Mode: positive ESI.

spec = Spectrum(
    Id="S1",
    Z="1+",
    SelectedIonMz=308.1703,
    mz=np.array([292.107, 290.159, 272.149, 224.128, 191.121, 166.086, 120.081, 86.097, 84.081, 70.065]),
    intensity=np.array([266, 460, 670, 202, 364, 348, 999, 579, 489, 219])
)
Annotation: Ion formula probably C13H26NO7+. Confidence 0.52. Elutes at 72 s.
Peaks:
  m/z 290.159 C13H24NO6+ loss of H2O
  m/z 272.149 C13H22NO5+ loss of 2 H2O
  m/z 224.128 C12H18NO3+ loss of CH8O4
  m/z 166.086 C9H12NO2+
  m/z 120.081 C8H10N+
  m/z 86.097 C5H12N+
  m/z 84.081 C5H10N+
  m/z 70.065 C4H8N+

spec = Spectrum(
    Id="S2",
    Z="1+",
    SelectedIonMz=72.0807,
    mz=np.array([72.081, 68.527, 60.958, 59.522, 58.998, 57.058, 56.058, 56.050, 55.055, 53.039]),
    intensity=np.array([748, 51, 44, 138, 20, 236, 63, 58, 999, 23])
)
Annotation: The ion is C4H10N+. May be an in-source fragment. Confidence 1.00. Elutes at 75 s.
Peaks:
  m/z 72.081 precursor
  m/z 56.050 C3H6N+ loss of CH4
  m/z 55.055 C4H7+ loss of NH3

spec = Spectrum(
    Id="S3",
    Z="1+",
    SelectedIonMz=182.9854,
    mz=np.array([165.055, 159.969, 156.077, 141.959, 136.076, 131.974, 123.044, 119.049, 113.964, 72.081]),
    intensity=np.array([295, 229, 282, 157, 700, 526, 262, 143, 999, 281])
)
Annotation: Reads as iron adduct ion (FeC5H7N2O2+). Confidence 0.77. Elutes at 73 s.

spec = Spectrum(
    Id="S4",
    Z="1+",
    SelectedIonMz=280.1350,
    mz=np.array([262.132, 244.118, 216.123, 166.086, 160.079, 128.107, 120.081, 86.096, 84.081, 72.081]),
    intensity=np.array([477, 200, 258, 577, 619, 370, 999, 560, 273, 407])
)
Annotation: Small ions: 120.081 C8H10N+, 86.096 C5H12N+, 84.081 C5H10N+, 72.081 C4H10N+. Candidate ion formulas, none certain: C15H22NO2S+ 0.12. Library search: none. Elutes at 78 s.

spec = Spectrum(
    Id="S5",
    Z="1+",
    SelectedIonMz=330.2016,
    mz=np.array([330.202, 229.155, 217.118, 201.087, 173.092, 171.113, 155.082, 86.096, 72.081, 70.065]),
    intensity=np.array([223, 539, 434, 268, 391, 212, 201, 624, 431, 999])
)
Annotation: Likely formula C15H27N3O5 ([M+H]+, ion C15H28N3O5+). Confidence 0.86. Elutes at 77 s.
Peaks:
  m/z 330.202 precursor
  m/z 229.155 C11H21N2O3+
  m/z 217.118 C9H17N2O4+
  m/z 201.087 C8H13N2O4+
  m/z 173.092 C7H13N2O3+
  m/z 171.113 C8H15N2O2+
  m/z 155.082 C7H11N2O2+
  m/z 86.096 C5H12N+
  m/z 72.081 C4H10N+
  m/z 70.065 C4H8N+

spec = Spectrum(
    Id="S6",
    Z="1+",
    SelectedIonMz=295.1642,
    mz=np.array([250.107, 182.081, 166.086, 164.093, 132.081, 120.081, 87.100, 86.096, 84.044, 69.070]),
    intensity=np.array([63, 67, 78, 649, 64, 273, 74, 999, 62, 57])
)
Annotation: [M+H]+ of C15H22N2O4; probably H-Leu-Tyr-OH, CC(C)CC(N)C(=O)NC(Cc1ccc(O)cc1)C(=O)O or a near isomer. Likely class: Carboxylic acids and derivatives. Confidence 0.85. Elutes at 73 s.
Candidates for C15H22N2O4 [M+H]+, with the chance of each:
  Ile-Tyr, CCC(C)C(N)C(=O)NC(Cc1ccc(O)cc1)C(=O)O 27%
  H-Leu-Tyr-OH, CC(C)CC(N)C(=O)NC(Cc1ccc(O)cc1)C(=O)O 11%
  other 62%
Peaks:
  m/z 250.107 C13H16NO4+ loss of C2H7N
  m/z 182.081 C9H12NO3+
  m/z 166.086 C9H12NO2+
  m/z 164.093 C6H14NO4+
  m/z 132.081 C9H10N+
  m/z 120.081 C8H10N+
  m/z 86.096 C5H12N+
  m/z 84.044 C4H6NO+
  m/z 69.070 C5H9+

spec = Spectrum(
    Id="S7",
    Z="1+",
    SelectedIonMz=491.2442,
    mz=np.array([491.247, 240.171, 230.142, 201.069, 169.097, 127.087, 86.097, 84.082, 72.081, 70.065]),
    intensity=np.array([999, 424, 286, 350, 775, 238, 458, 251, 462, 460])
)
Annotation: Small ions: 86.097 C5H12N+, 84.082 C5H10N+, 72.081 C4H10N+, 70.065 C4H8N+. No formula scored well. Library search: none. Elutes at 77 s.

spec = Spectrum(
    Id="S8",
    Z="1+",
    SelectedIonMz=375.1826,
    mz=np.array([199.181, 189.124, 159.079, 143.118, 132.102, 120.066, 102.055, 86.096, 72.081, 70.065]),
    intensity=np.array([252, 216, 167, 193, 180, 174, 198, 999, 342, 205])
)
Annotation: Small ions: 120.066 C4H10NO3+, 102.055 C4H8NO2+, 86.096 C5H12N+, 72.081 C4H10N+, 70.065 C4H8N+. No formula scored well. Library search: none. Elutes at 78 s.

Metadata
Species: Mus musculus
MS platform: Q-Exactive
Preparation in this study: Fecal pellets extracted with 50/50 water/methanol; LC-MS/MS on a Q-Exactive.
Extract: 50/50 water/methanol
Cage: 7
Time: collection 8
Treatment: room air control
Material: feces
Dose: 6 weeks
Medium: high-fat diet
Genotype: LDLR knockout
Latitude and longitude as deposited: 32.84 N, 117.26 W
Setting: On counter
Project: Mouse Fecal Metabolites
Repository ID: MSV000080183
